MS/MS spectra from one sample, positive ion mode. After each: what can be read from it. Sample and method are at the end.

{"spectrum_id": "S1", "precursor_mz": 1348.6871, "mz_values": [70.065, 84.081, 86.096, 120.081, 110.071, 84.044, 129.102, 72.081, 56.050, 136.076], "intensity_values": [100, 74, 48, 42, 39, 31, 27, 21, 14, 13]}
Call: Fragments with one fitting formula: 136.076 C8H10NO+, 129.102 C6H13N2O+, 120.081 C8H10N+, 110.071 C5H8N3+, 86.096 C5H12N+, 84.081 C5H10N+, 84.044 C4H6NO+, 72.081 C4H10N+, 70.065 C4H8N+, 56.050 C3H6N+. Often a marker: 120.081 (phenylalanine immonium), 110.071 (histidine immonium), 86.096 (leucine or isoleucine immonium); isomers are possible. Retention time: 322 s.

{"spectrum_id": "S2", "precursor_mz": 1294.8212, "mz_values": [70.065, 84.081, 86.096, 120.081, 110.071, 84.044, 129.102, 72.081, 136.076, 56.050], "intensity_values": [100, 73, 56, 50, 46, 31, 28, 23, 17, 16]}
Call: Fragments with one fitting formula: 136.076 C8H10NO+, 129.102 C6H13N2O+, 120.081 C8H10N+, 110.071 C5H8N3+, 86.096 C5H12N+, 84.081 C5H10N+, 84.044 C4H6NO+, 72.081 C4H10N+, 70.065 C4H8N+, 56.050 C3H6N+. Often a marker: 136.076 (tyrosine immonium), 120.081 (phenylalanine immonium), 110.071 (histidine immonium); isomers are possible. Retention time: 323 s.

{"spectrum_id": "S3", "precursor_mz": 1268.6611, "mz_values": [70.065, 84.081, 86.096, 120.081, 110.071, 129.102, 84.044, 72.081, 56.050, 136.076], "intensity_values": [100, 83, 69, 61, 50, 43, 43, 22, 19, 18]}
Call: Fragments with one fitting formula: 136.076 C8H10NO+, 129.102 C6H13N2O+, 120.081 C8H10N+, 110.071 C5H8N3+, 86.096 C5H12N+, 84.081 C5H10N+, 84.044 C4H6NO+, 72.081 C4H10N+, 70.065 C4H8N+, 56.050 C3H6N+. Often a marker: 136.076 (tyrosine immonium), 120.081 (phenylalanine immonium), 110.071 (histidine immonium); isomers are possible. Retention time: 326 s.

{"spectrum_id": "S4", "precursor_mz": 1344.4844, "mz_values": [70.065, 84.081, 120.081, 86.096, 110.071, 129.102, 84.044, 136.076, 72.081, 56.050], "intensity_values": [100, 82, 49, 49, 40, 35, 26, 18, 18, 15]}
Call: Fragments with one fitting formula: 136.076 C8H10NO+, 129.102 C6H13N2O+, 120.081 C8H10N+, 110.071 C5H8N3+, 86.096 C5H12N+, 84.081 C5H10N+, 84.044 C4H6NO+, 72.081 C4H10N+, 70.065 C4H8N+, 56.050 C3H6N+. Often a marker: 136.076 (tyrosine immonium), 120.081 (phenylalanine immonium), 110.071 (histidine immonium); isomers are possible. Retention time: 334 s.

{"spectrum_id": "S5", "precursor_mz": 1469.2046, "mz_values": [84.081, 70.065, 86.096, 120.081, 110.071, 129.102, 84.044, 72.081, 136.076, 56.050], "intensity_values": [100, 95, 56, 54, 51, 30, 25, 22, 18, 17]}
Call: Fragments with one fitting formula: 136.076 C8H10NO+, 129.102 C6H13N2O+, 120.081 C8H10N+, 110.071 C5H8N3+, 86.096 C5H12N+, 84.081 C5H10N+, 84.044 C4H6NO+, 72.081 C4H10N+, 70.065 C4H8N+, 56.050 C3H6N+. Often a marker: 136.076 (tyrosine immonium), 120.081 (phenylalanine immonium), 110.071 (histidine immonium); isomers are possible. Retention time: 330 s.

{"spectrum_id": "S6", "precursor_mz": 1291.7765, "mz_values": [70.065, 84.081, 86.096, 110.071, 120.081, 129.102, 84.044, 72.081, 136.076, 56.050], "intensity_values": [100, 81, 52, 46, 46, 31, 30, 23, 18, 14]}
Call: Fragments with one fitting formula: 136.076 C8H10NO+, 129.102 C6H13N2O+, 120.081 C8H10N+, 110.071 C5H8N3+, 86.096 C5H12N+, 84.081 C5H10N+, 84.044 C4H6NO+, 72.081 C4H10N+, 70.065 C4H8N+, 56.050 C3H6N+. Often a marker: 136.076 (tyrosine immonium), 120.081 (phenylalanine immonium), 110.071 (histidine immonium); isomers are possible. Retention time: 328 s.

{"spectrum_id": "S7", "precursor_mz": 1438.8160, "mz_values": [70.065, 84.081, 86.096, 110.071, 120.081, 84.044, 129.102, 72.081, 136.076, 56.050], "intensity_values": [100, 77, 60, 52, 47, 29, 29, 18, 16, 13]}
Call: Fragments with one fitting formula: 136.076 C8H10NO+, 129.102 C6H13N2O+, 120.081 C8H10N+, 110.071 C5H8N3+, 86.096 C5H12N+, 84.081 C5H10N+, 84.044 C4H6NO+, 72.081 C4H10N+, 70.065 C4H8N+, 56.050 C3H6N+. Often a marker: 136.076 (tyrosine immonium), 120.081 (phenylalanine immonium), 110.071 (histidine immonium); isomers are possible. Retention time: 334 s.

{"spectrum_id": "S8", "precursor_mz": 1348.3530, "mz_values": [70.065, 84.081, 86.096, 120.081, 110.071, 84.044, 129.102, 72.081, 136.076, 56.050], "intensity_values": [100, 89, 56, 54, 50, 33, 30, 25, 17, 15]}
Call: Fragments with one fitting formula: 136.076 C8H10NO+, 129.102 C6H13N2O+, 120.081 C8H10N+, 110.071 C5H8N3+, 86.096 C5H12N+, 84.081 C5H10N+, 84.044 C4H6NO+, 72.081 C4H10N+, 70.065 C4H8N+, 56.050 C3H6N+. Often a marker: 136.076 (tyrosine immonium), 120.081 (phenylalanine immonium), 110.071 (histidine immonium); isomers are possible. Retention time: 325 s.

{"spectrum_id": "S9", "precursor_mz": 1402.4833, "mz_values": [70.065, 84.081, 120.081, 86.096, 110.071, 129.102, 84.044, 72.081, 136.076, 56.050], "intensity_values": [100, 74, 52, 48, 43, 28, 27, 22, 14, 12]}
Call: Fragments with one fitting formula: 136.076 C8H10NO+, 129.102 C6H13N2O+, 120.081 C8H10N+, 110.071 C5H8N3+, 86.096 C5H12N+, 84.081 C5H10N+, 84.044 C4H6NO+, 72.081 C4H10N+, 70.065 C4H8N+, 56.050 C3H6N+. Often a marker: 120.081 (phenylalanine immonium), 110.071 (histidine immonium), 86.096 (leucine or isoleucine immonium); isomers are possible. Retention time: 344 s.

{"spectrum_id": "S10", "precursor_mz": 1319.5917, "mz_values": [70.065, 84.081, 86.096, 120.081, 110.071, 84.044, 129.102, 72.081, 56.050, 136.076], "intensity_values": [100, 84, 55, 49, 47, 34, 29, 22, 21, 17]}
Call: Fragments with one fitting formula: 136.076 C8H10NO+, 129.102 C6H13N2O+, 120.081 C8H10N+, 110.071 C5H8N3+, 86.096 C5H12N+, 84.081 C5H10N+, 84.044 C4H6NO+, 72.081 C4H10N+, 70.065 C4H8N+, 56.050 C3H6N+. Often a marker: 136.076 (tyrosine immonium), 120.081 (phenylalanine immonium), 110.071 (histidine immonium); isomers are possible. Retention time: 323 s.

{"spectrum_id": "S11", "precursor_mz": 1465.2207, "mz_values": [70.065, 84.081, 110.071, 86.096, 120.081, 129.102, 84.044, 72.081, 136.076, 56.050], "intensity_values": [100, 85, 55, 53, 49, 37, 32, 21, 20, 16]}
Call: Fragments with one fitting formula: 136.076 C8H10NO+, 129.102 C6H13N2O+, 120.081 C8H10N+, 110.071 C5H8N3+, 86.096 C5H12N+, 84.081 C5H10N+, 84.044 C4H6NO+, 72.081 C4H10N+, 70.065 C4H8N+, 56.050 C3H6N+. Often a marker: 136.076 (tyrosine immonium), 120.081 (phenylalanine immonium), 110.071 (histidine immonium); isomers are possible. Retention time: 330 s.

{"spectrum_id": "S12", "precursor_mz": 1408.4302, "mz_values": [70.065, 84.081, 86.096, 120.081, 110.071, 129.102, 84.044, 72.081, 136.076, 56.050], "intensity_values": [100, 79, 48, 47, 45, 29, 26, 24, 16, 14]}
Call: Fragments with one fitting formula: 136.076 C8H10NO+, 129.102 C6H13N2O+, 120.081 C8H10N+, 110.071 C5H8N3+, 86.096 C5H12N+, 84.081 C5H10N+, 84.044 C4H6NO+, 72.081 C4H10N+, 70.065 C4H8N+, 56.050 C3H6N+. Often a marker: 136.076 (tyrosine immonium), 120.081 (phenylalanine immonium), 110.071 (histidine immonium); isomers are possible. Retention time: 335 s.

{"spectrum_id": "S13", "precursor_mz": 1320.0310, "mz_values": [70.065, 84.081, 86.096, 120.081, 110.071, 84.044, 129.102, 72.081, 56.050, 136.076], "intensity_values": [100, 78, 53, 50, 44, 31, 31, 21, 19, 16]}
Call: Fragments with one fitting formula: 136.076 C8H10NO+, 129.102 C6H13N2O+, 120.081 C8H10N+, 110.071 C5H8N3+, 86.096 C5H12N+, 84.081 C5H10N+, 84.044 C4H6NO+, 72.081 C4H10N+, 70.065 C4H8N+, 56.050 C3H6N+. Often a marker: 136.076 (tyrosine immonium), 120.081 (phenylalanine immonium), 110.071 (histidine immonium); isomers are possible. Retention time: 334 s.

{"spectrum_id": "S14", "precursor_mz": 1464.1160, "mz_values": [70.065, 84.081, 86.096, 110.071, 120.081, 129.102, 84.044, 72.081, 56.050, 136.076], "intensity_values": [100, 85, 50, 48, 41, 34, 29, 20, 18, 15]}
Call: Fragments with one fitting formula: 136.076 C8H10NO+, 129.102 C6H13N2O+, 120.081 C8H10N+, 110.071 C5H8N3+, 86.096 C5H12N+, 84.081 C5H10N+, 84.044 C4H6NO+, 72.081 C4H10N+, 70.065 C4H8N+, 56.050 C3H6N+. Often a marker: 136.076 (tyrosine immonium), 120.081 (phenylalanine immonium), 110.071 (histidine immonium); isomers are possible. Retention time: 327 s.

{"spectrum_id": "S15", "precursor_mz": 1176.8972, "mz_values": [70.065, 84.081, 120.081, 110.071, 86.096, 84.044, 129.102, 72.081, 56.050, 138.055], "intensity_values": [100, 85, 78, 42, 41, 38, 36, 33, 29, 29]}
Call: Fragments with one fitting formula: 138.055 C7H8NO2+, 129.102 C6H13N2O+, 120.081 C8H10N+, 110.071 C5H8N3+, 86.096 C5H12N+, 84.081 C5H10N+, 84.044 C4H6NO+, 72.081 C4H10N+, 70.065 C4H8N+, 56.050 C3H6N+. Often a marker: 120.081 (phenylalanine immonium), 110.071 (histidine immonium), 86.096 (leucine or isoleucine immonium); isomers are possible. Retention time: 328 s.

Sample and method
Sample origin: Mus musculus
Instrument: Q Exactive
Genotype: wild type
Extract: 70% methanol
Material: blood serum
Dataset: BAAT knockout mouse metabolome
